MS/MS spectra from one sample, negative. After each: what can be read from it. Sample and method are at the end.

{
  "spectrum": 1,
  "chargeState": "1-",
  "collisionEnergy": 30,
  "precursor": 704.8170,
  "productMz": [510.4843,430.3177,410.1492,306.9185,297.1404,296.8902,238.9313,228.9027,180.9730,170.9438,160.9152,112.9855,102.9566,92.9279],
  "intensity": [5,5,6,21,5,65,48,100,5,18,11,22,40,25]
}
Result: Probably not a sample metabolite as such: salt cluster ion, C9H9O18Cl2Na10-. It comes off at 16.7 min.

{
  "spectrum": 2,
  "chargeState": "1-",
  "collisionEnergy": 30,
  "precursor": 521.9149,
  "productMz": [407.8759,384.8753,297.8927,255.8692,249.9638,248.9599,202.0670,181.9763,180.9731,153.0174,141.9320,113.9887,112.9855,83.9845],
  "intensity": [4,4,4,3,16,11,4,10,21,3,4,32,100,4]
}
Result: Likely inorganic or metal-containing ion. It comes off at 16.7 min.

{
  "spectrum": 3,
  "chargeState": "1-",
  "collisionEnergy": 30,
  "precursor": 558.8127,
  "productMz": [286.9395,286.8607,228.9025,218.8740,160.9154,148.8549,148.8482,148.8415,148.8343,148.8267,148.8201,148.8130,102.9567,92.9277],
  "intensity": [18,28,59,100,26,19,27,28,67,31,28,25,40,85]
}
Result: Likely inorganic or metal-containing ion. It comes off at 16.7 min.

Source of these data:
Organism or sample type: Helicoverpa armigera
Instrument: Thermo Fusion Tribrid Orbitrap
Material: whole larvae
Time: early response (0.5-6 h)
Treatment: artificial diet (control)
Medium: artificial diet
Method: negative mode
Run details: sample source: Early
Study: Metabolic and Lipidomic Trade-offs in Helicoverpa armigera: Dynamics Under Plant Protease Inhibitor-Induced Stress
